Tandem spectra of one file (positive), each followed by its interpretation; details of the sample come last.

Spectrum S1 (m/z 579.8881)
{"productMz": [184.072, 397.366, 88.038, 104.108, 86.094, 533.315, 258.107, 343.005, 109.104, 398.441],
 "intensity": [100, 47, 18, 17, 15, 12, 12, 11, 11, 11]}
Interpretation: By mass alone: 104.108 C5H14NO+. Possible markers: 104.108 (choline). Formula: undetermined. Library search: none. Observed at 550 s.

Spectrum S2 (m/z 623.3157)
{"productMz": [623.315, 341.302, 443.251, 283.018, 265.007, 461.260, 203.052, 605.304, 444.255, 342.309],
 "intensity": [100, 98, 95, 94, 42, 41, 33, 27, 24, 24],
 "annotation": ["C27H53NaO12P+ (precursor)", "", "", "C6H13NaO9P+", "C6H11NaO8P+", "", "C6H12NaO6+", "C27H51NaO11P+", "", ""]}
Interpretation: Composition C27H53NaO12P+; not identified further. Likely class: Glycerophospholipids. Observed at 436 s.

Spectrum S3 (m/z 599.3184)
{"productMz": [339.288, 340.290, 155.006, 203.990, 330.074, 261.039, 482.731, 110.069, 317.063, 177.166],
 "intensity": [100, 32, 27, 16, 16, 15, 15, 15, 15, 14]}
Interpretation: Best ion formula, uncertain: C27H52O12P+. A better scan would help confirm this. Observed at 410 s.

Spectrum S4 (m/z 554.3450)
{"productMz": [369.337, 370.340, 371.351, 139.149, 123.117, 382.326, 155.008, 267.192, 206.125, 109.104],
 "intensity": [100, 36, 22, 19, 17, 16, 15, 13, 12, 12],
 "annotation": ["C23H45O3+", "", "C23H47O3+", "C10H19+", "C9H15+", "", "", "", "", ""]}
Interpretation: Best ion formula, uncertain: C26H53NO9P+. A better scan would help confirm this. Observed at 487 s.

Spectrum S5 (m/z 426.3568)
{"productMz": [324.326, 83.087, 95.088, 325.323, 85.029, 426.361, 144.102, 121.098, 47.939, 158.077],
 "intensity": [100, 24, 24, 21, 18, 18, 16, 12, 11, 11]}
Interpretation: Best ion formula, uncertain: C25H48NO4+. Observed at 450 s.

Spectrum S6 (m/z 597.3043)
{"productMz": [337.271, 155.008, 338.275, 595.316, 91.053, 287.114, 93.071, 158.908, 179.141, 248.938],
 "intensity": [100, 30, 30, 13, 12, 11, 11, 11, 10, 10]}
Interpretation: Best ion formula, uncertain: C27H50O12P+. A better scan would help confirm this. Observed at 386 s.

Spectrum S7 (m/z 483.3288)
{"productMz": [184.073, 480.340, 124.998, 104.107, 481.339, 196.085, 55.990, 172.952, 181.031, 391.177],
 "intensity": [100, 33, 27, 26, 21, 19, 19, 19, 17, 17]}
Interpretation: By mass alone: 104.107 C5H14NO+. Possible markers: 104.107 (choline). Formula: undetermined. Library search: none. Observed at 392 s.

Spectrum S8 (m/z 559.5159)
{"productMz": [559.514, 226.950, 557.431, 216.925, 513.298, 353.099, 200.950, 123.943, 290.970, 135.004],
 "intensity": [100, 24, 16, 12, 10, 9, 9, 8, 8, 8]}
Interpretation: Formula: undetermined. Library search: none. Observed at 771 s.

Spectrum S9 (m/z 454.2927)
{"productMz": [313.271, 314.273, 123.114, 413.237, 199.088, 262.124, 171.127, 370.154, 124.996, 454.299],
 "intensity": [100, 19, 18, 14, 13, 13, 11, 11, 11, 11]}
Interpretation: Composition C21H45NO7P+; not identified further. Observed at 410 s.

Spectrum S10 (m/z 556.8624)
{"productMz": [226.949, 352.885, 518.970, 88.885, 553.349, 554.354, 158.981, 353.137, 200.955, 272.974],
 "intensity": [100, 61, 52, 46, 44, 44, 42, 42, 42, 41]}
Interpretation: Reads as inorganic or metal-containing ion. Observed at 772 s.

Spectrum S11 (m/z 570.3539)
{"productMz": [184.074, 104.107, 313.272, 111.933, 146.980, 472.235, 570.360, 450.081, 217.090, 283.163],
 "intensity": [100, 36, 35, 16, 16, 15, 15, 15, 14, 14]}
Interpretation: A weak lead: LPC 22:5, C30H52NO7P, [M+H]+. Observed at 405 s.

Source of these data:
Species: Mus musculus
Acquired on: maXis
Preparation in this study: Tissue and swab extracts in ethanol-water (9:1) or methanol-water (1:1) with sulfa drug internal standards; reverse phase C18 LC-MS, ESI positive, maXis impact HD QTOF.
Run details: method: extraction ethanol-water (9:1); C18 positive ESI; health: healthy; genotype: germ free; extract: ethanol-water (9:1); sex: female
Data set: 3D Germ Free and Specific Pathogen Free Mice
Keywords: mouse
